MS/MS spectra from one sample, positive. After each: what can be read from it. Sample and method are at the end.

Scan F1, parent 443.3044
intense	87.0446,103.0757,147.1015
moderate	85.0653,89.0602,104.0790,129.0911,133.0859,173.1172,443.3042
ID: C20H44NO9+; most likely C20H40O9 as [M+NH4]+. No structure assigned. What was isolated is the M+1 isotope of that ion. (p = 0.91). Observed at 3.3 min.

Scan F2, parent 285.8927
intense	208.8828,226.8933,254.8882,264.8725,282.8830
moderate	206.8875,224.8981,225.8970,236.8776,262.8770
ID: Likely inorganic or metal-containing ion. (p = 0.80). Observed at 11.2 min.

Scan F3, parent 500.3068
intense	89.0602 [C4H9O2+],101.0601 [C5H9O2+],103.0757 [C5H11O2+],155.0702,173.0809
moderate	133.0860,147.1015 [C7H15O3+],217.1071 [C10H17O5+],261.1331 [C12H21O6+],437.2389 [C20H37O10+ (loss of C2H9NO)]
ID: [M+NH4]+ of C22H42O11; a weak lead is CCOCCOCCOCCOCCOCCOCCOCCOC(=O)CCCCC(=O)O or something close to it. (p = 0.51). Observed at 2.9 min.
Candidates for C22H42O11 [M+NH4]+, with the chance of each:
0.35 CCOCCOCCOCCOCCOCCOCCOCCOC(=O)CCCCC(=O)O
0.65 something else

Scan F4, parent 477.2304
intense	477.2304 [C20H38NaO11+ (precursor)]
moderate	103.0757 [C5H11O2+]
faint	95.0163,104.0790,147.0471,147.1014 [C7H15O3+],179.0735,191.0731,331.1718 [C14H28NaO7+],349.1829 [C14H30NaO8+]
ID: [M+Na]+ of C20H38O11; a weak lead is O=C(O)CCCCC(=O)OCCOCCOCCOCCOCCOCCOCCO or something close to it. This ion alone may not settle the call. (p = 0.51). Observed at 2.8 min.

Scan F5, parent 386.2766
intense	89.0602 [C4H9O2+],103.0757 [C5H11O2+],133.0860,219.0761,258.0516
moderate	87.0445 [C4H7O2+],107.0706 [C4H11O3+],147.1015 [C7H15O3+],257.0495,259.0518
ID: C17H40NO8+; most likely C17H36O8 as [M+NH4]+. No structure assigned. A better scan would help confirm this. (p = 0.88). Observed at 2.3 min.

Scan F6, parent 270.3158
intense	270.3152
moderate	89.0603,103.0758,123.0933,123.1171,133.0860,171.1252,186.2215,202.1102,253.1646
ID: Best ion formula, uncertain: C18H40N+. Observed at 2.0 min.

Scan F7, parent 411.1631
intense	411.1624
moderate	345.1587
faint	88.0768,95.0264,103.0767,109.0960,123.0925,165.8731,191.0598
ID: Best ion formula, uncertain: C18H28NaO9+. This ion alone may not settle the call. Observed at 2.3 min.

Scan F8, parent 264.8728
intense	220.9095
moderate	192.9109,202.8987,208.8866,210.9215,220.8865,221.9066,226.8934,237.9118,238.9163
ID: Likely inorganic or metal-containing ion. A better scan would help confirm this. (p = 0.78). Observed at 11.1 min.

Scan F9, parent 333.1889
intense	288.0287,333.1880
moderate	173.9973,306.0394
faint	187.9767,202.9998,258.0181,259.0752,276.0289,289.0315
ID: The ion is C14H30NaO7+. This ion alone may not settle the call. Observed at 2.5 min.

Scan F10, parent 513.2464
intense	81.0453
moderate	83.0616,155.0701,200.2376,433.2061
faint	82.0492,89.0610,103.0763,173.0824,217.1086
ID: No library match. Formula: undetermined. Small ions: 83.0616 C4H7N2+, 81.0453 C4H5N2+. Observed at 10.7 min.

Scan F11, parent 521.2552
intense	521.2566 [C22H42NaO12+ (precursor)]
moderate	103.0757 [C5H11O2+],147.0471
faint	95.0163,104.0791,147.1015 [C7H15O3+],191.0732,235.0997 [C13H15O4+],375.1983 [C16H32NaO8+],393.2097
ID: C22H42NaO12+; most likely C22H42O12 as [M+Na]+. No structure assigned. This ion alone may not settle the call. (p = 0.90). Observed at 2.9 min.

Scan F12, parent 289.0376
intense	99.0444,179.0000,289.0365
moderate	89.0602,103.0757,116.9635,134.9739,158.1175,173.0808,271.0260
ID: Likely metal adduct ion. (p = 0.61). Observed at 3.2 min.

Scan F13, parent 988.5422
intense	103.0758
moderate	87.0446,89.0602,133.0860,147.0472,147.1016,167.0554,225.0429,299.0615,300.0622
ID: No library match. Formula: undetermined. Small ions: 89.0602 C4H9O2+, 87.0446 C4H7O2+. Observed at 9.0 min.

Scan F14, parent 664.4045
intense	103.0758 [C5H11O2+],239.0948,299.0615 [C9H15O11+],300.0622
moderate	89.0602 [C4H9O2+],133.0860,147.0471,147.1015 [C7H15O3+],240.0956,301.0592
ID: Best ion formula, uncertain: C29H62NO15+. The call may need more than this one scan. (p = 0.56). Observed at 7.8 min.

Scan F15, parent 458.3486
intense	85.1017 [C6H13+],89.0602,121.0649 [C8H9O+],133.0859,165.0909 [C10H13O2+],315.1799 [C16H27O6+]
moderate	209.1171 [C12H17O3+],291.2314,316.1833,441.3207 [C25H45O6+ (loss of NH3)]
ID: [M+NH4]+ of C25H44O6; a weak lead is CCCCCCCCCc1ccc(OCCOCCOCCOCCOCCO)cc1 or something close to it. (p = 0.51). Observed at 6.7 min.
Candidates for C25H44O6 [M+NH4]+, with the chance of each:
0.28 CCCCCCC(C)(C)c1ccc(OCCOCCOCCOCCOCCO)cc1
0.14 CCCCCCCCCc1ccc(OCCOCCOCCOCCOCCO)cc1
0.58 something else

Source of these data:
Organism: Homo sapiens
MS platform: Q Exactive
Study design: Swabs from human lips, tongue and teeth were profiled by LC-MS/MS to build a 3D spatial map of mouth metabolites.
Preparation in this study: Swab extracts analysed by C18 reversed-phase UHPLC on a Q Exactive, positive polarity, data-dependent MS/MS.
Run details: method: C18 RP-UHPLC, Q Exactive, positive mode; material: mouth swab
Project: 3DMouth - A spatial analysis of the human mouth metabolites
